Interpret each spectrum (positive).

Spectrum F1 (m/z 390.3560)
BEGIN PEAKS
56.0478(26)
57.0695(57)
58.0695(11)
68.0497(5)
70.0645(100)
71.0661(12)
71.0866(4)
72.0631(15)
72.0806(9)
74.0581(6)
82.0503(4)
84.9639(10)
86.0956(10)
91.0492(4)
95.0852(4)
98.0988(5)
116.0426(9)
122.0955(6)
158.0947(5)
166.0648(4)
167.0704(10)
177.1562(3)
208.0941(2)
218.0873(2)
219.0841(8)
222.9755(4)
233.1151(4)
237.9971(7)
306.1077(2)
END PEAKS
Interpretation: Tentative formulas, best first: C22H48NO4+ (score 0.45, explains 58%). Small ions: 86.0956 C5H12N+, 72.0806 C4H10N+, 70.0645 C4H8N+, 68.0497 C4H6N+, 57.0695 C4H9+, 56.0478 C3H6N+. Often a marker: 70.0645 (proline immonium); isomers are possible. It comes off at 2.2 min.

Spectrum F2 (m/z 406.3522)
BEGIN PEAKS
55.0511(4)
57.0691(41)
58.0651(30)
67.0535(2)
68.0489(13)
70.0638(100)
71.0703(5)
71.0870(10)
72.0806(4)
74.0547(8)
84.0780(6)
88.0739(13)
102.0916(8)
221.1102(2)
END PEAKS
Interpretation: Tentative composition C22H48NO5+. Estimated probability 0.54. It comes off at 2.0 min.
Assigned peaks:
  102.0916: C5H12NO+
  88.0739: C4H10NO+
  72.0806: C4H10N+
  70.0638: C4H8N+
  68.0489: C4H6N+
  58.0651: C3H8N+
  57.0691: C4H9+
Structure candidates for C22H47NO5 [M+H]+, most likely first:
  0.32 CCCCCCCCCCCCN(CCO)CCOCCOCCOCCO
  0.68 something else

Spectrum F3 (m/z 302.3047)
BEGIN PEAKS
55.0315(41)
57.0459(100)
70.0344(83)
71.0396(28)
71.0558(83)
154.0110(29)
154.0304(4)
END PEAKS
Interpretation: Tentative composition C18H40NO2+. Much of the strong signal is not assigned to this ion. It comes off at 2.2 min.

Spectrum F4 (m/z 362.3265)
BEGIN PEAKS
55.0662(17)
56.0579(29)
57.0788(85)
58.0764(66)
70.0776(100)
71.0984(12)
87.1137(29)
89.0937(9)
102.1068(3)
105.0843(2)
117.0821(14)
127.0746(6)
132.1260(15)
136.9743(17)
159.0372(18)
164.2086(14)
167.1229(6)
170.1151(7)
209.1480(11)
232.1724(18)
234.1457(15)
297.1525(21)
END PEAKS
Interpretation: Ion formula C20H44NO4+; adduct and structure open. A better scan would help confirm this. Much of the strong signal is not assigned to this ion. It comes off at 2.0 min.

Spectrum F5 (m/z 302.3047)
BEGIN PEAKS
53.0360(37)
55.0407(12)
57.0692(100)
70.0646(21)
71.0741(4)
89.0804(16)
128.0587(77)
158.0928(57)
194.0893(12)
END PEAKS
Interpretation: Tentative composition C18H40NO2+. Much of the strong signal is not assigned to this ion. It comes off at 2.2 min.

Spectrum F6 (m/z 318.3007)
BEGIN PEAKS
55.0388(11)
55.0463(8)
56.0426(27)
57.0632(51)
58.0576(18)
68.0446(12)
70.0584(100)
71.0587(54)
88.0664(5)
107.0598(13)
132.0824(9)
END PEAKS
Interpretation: Tentative composition C18H40NO3+. A better scan would help confirm this. Much of the strong signal is not assigned to this ion. It comes off at 2.0 min.

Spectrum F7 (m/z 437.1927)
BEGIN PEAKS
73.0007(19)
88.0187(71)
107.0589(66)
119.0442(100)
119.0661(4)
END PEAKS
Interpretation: Tentative composition C24H30NaO6+. A better scan would help confirm this. Much of the strong signal is not assigned to this ion. It comes off at 2.1 min.

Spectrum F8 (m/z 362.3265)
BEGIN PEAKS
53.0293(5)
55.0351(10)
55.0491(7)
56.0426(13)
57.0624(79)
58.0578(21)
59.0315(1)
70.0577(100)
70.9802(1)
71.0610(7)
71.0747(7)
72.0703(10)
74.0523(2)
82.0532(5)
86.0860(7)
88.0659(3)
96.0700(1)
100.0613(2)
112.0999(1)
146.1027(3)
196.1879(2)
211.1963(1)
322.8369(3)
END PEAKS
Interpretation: Tentative composition C20H44NO4+. A better scan would help confirm this. Much of the strong signal is not assigned to this ion. It comes off at 2.0 min.

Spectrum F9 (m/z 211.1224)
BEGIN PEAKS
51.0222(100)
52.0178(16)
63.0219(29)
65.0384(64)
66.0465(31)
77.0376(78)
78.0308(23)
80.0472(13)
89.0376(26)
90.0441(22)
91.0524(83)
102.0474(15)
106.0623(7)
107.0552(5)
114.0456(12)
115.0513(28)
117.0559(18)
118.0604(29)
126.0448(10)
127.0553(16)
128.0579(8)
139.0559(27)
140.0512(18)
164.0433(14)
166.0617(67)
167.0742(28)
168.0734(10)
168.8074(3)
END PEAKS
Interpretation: Ion C14H15N2+, likely [M+H]+ of C14H14N2; structure open. Estimated probability 0.88. It comes off at 1.9 min.
Assigned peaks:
  127.0553: C10H7+ loss of C4H8N2
  91.0524: C7H7+ loss of C7H8N2
  89.0376: C7H5+ loss of C7H10N2
  77.0376: C6H5+ loss of C8H10N2
  65.0384: C5H5+ loss of C9H10N2
  63.0219: C5H3+ loss of C9H12N2
  52.0178: C3H2N+ loss of C11H13N
  51.0222: C4H3+ loss of C10H12N2
Structure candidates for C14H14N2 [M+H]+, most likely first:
  0.07 N,N-diphenylaziridin-1-amine, c1ccc(N(c2ccccc2)N2CC2)cc1
  0.05 2-ethenyl-1,1-diphenylhydrazine, C=CNN(c1ccccc1)c1ccccc1
  0.88 something else

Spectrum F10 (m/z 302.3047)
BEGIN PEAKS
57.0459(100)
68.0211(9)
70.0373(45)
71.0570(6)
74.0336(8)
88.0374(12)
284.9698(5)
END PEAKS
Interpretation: Tentative composition C18H40NO2+. Much of the strong signal is not assigned to this ion. It comes off at 2.2 min.

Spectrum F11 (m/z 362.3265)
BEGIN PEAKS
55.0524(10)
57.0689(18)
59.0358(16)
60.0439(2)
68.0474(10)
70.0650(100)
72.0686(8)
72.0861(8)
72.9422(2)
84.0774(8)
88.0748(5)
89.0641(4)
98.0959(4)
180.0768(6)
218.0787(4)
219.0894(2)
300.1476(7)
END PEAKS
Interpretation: Tentative composition C20H44NO4+. Estimated probability 0.84. It comes off at 2.0 min.
Assigned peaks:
  98.0959: C6H12N+
  88.0748: C4H10NO+
  70.0650: C4H8N+
  57.0689: C4H9+

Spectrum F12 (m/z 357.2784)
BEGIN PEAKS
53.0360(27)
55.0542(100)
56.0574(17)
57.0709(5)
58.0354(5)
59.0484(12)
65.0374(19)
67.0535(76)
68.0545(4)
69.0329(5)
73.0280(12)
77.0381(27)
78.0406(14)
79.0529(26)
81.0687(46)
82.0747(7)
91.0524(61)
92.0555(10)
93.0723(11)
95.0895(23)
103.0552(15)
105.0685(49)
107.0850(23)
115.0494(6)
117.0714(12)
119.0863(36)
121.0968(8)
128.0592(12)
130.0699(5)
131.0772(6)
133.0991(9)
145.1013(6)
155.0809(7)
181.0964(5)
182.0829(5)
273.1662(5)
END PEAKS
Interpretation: Tentative composition C24H37O2+. Estimated probability 0.56. It comes off at 2.2 min.
Assigned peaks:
  145.1013: C11H13+
  133.0991: C10H13+
  119.0863: C9H11+
  107.0850: C8H11+
  105.0685: C8H9+
  103.0552: C8H7+
  91.0524: C7H7+
  81.0687: C6H9+
  79.0529: C6H7+
  77.0381: C6H5+
  73.0280: C3H5O2+
  69.0329: C4H5O+
  67.0535: C5H7+
  65.0374: C5H5+
  59.0484: C3H7O+
  57.0709: C4H9+
  55.0542: C4H7+

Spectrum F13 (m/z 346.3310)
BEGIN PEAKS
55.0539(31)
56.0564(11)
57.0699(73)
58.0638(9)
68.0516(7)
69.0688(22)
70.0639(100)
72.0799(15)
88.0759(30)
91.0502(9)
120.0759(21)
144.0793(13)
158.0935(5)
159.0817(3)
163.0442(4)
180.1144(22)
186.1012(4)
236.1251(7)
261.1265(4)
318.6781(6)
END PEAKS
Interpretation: Ion C20H44NO3+, likely [M+H]+ of C20H43NO3; structure open. Estimated probability 0.74. It comes off at 2.2 min.
Assigned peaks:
  88.0759: C4H10NO+
  72.0799: C4H10N+
  70.0639: C4H8N+
  69.0688: C5H9+
  58.0638: C3H8N+
  57.0699: C4H9+
  55.0539: C4H7+
Structure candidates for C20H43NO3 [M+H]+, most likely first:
  0.43 2-[2-(2-hydroxyethoxy)ethyl-tetradecylamino]ethanol, CCCCCCCCCCCCCCN(CCO)CCOCCO
  0.13 2-[2-hydroxyethyl(2-tetradecoxyethyl)amino]ethanol, CCCCCCCCCCCCCCOCCN(CCO)CCO
  0.44 something else

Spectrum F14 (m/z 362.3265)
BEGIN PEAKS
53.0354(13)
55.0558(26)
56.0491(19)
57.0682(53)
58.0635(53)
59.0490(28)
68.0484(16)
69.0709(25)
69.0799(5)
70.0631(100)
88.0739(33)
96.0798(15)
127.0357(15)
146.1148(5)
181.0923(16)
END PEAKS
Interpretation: Tentative composition C20H44NO4+. Estimated probability 0.70. It comes off at 2.0 min.
Assigned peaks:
  96.0798: C6H10N+
  88.0739: C4H10NO+
  69.0709: C5H9+
  68.0484: C4H6N+
  59.0490: C3H7O+
  58.0635: C3H8N+
  57.0682: C4H9+
  56.0491: C3H6N+

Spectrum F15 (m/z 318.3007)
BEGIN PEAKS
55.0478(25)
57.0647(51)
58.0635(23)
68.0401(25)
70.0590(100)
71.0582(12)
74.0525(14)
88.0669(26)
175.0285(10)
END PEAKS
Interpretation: Tentative composition C18H40NO3+. A better scan would help confirm this. Much of the strong signal is not assigned to this ion. It comes off at 2.0 min.

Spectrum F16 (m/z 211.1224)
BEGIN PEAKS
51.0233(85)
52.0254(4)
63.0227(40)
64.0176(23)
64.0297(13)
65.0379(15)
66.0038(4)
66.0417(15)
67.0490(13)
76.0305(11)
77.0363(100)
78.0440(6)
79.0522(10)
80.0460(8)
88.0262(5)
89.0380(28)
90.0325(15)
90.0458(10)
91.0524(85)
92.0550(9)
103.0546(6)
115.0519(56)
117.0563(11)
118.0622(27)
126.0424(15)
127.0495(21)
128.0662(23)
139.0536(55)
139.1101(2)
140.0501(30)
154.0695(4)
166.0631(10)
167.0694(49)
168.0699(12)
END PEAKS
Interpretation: Ion C14H15N2+, likely [M+H]+ of C14H14N2; structure open. Estimated probability 0.87. It comes off at 1.9 min.
Assigned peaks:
  166.0631: C12H8N+ loss of C2H7N
  140.0501: C10H6N+ loss of C4H9N
  139.0536: C11H7+ loss of C3H8N2
  103.0546: C8H7+ loss of C6H8N2
  91.0524: C7H7+ loss of C7H8N2
  90.0325: C6H4N+ loss of C8H11N
  89.0380: C7H5+ loss of C7H10N2
  65.0379: C5H5+ loss of C9H10N2
  64.0176: C4H2N+ loss of C10H13N
  63.0227: C5H3+ loss of C9H12N2
  51.0233: C4H3+ loss of C10H12N2
Structure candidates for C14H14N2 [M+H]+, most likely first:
  0.07 N,N-diphenylaziridin-1-amine, c1ccc(N(c2ccccc2)N2CC2)cc1
  0.05 2-ethenyl-1,1-diphenylhydrazine, C=CNN(c1ccccc1)c1ccccc1
  0.88 something else

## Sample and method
Species: Antarctic bacteria
Instrument: Agilent QTOF
Medium: CGA
Project: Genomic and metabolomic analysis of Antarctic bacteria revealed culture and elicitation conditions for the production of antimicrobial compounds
